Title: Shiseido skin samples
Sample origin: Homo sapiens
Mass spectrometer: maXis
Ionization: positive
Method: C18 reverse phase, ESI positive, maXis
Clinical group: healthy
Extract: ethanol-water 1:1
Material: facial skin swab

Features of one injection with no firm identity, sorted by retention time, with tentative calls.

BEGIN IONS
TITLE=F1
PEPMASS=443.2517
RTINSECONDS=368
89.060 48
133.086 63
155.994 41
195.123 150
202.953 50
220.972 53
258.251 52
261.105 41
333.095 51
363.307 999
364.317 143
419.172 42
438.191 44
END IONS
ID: Best ion formula, uncertain: C21H41NaO6P+. Another ion of the same compound would help confirm this. Much of the strong signal is not assigned to this ion.

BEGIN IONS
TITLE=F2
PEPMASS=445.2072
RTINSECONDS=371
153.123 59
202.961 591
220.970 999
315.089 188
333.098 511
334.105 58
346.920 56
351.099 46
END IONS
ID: No annotation.

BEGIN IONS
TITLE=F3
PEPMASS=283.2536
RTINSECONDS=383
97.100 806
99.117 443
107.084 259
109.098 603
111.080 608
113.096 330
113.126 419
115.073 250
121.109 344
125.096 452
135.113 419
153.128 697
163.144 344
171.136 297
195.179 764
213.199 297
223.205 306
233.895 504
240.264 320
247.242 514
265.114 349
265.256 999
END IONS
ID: No annotation.

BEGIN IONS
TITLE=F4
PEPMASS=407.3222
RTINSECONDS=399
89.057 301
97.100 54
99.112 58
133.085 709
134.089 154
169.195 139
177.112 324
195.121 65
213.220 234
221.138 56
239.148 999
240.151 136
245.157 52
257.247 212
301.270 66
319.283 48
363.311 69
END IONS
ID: Fragments with one fitting formula: 169.195 C12H25+, 97.100 C7H13+.

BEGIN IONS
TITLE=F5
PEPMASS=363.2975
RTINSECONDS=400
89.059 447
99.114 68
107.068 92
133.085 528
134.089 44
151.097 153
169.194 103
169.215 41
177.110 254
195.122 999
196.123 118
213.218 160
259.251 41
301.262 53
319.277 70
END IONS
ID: Fragments with one fitting formula: 169.194 C12H25+, 89.059 C4H9O2+.

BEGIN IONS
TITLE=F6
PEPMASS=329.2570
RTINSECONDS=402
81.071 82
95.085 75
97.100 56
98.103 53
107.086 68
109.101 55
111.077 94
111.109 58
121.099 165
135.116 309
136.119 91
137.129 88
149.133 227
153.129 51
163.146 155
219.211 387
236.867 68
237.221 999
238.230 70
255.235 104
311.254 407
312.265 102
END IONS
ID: Fragments with one fitting formula: 97.100 C7H13+, 81.071 C6H9+.

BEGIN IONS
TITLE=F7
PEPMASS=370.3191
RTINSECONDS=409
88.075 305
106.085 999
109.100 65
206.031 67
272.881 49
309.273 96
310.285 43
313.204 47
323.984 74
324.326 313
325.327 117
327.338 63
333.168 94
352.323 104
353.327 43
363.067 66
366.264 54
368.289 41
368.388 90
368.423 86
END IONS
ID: Fragments with one fitting formula: 106.085 C4H12NO2+, 88.075 C4H10NO+.

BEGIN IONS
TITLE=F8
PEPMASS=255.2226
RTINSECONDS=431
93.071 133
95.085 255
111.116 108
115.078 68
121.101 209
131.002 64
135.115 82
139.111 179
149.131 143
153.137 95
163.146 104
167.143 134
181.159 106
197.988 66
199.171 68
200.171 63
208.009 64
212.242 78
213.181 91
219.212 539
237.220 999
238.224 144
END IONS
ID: No confident match or formula.

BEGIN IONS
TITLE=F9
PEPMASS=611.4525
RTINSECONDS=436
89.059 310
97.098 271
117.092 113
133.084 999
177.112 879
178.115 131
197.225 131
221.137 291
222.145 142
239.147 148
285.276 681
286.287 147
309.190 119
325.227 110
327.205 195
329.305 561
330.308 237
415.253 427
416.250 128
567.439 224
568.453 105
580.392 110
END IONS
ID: Fragments with one fitting formula: 89.059 C4H9O2+.

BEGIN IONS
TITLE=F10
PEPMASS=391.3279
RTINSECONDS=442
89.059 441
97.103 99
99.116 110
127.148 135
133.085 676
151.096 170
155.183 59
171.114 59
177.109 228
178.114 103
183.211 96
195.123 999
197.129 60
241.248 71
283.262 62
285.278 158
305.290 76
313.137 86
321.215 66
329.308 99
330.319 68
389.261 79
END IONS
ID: Fragments with one fitting formula: 127.148 C9H19+, 99.116 C7H15+, 97.103 C7H13+, 89.059 C4H9O2+.

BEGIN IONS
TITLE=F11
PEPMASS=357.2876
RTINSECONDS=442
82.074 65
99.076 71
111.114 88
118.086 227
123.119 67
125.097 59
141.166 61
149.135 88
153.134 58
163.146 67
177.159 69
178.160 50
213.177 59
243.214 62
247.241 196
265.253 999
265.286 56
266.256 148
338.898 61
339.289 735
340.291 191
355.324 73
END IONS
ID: Fragments with one fitting formula: 141.166 C10H21+, 118.086 C5H12NO2+.

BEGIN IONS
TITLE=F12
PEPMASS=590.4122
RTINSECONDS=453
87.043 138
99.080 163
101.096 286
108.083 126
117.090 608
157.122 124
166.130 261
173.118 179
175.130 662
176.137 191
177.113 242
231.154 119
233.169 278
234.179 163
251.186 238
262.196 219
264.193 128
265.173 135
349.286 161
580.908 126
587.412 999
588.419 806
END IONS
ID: Fragments with one fitting formula: 87.043 C4H7O2+.

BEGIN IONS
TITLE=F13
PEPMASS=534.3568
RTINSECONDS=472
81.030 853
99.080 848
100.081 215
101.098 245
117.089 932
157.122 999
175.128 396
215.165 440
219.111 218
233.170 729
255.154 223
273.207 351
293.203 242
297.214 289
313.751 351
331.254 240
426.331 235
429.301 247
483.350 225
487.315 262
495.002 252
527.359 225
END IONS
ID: No annotation.

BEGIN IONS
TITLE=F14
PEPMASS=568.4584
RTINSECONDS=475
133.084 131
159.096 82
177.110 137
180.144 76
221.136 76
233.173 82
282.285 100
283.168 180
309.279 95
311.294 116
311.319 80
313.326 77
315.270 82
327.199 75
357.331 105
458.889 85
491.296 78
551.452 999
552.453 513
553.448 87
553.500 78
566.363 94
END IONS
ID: Best ion formula, uncertain: C33H62NO6+. This spectrum alone may not be enough to confirm it. Confidence 0.65.
Peak assignments: 311.294 = C20H39O2+ | 309.279 = C20H37O2+ | 283.168 = C19H23O2+ | 233.173 = C12H25O4+

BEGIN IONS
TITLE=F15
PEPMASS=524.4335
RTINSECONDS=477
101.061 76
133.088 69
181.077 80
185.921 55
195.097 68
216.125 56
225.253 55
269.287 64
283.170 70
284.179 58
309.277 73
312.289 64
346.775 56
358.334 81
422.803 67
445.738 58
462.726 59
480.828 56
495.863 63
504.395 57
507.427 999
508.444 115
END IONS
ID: Formula candidates: C31H58NO5+ 0.32.

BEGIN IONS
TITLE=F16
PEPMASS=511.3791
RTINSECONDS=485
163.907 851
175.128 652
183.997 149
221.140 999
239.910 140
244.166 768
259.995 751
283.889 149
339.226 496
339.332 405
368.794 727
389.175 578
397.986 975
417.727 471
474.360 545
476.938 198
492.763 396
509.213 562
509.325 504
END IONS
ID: Best ion formula, uncertain: C33H51O4+. A better scan would help confirm this.

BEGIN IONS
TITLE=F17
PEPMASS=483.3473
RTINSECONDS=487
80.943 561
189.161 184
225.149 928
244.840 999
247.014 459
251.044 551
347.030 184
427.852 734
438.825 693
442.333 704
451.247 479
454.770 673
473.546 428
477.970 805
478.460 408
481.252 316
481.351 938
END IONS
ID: Best ion formula, uncertain: C26H52KO5+. Another ion of the same compound would help confirm this.

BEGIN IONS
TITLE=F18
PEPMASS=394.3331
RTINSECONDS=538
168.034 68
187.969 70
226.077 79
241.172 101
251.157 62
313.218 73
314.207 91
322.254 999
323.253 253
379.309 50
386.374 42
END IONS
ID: Formula candidates: C24H44NO3+ 0.18.

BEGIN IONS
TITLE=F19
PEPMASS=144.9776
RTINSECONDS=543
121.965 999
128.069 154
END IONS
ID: Reads as inorganic or metal-containing ion. A better scan would help confirm this. Confidence 0.63.

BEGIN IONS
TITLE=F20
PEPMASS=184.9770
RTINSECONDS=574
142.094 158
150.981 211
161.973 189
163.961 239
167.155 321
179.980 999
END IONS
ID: Reads as inorganic or metal-containing ion. A better scan would help confirm this. Confidence 0.74.

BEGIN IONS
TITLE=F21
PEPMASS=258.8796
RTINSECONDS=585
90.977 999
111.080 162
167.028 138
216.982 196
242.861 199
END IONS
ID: Reads as inorganic or metal-containing ion. A better scan would help confirm this. Confidence 0.66.

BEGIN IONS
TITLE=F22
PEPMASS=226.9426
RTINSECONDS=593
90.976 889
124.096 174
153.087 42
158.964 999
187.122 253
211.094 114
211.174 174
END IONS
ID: Reads as inorganic or metal-containing ion. A better scan would help confirm this. Confidence 0.76.

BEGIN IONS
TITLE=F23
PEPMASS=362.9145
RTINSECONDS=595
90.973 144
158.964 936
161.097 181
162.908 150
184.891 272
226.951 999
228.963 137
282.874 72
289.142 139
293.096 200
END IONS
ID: Reads as inorganic or metal-containing ion. A better scan would help confirm this. Confidence 0.75.

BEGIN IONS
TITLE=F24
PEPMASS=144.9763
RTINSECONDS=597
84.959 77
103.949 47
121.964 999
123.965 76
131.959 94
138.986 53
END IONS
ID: Reads as inorganic or metal-containing ion. Confidence 0.80.
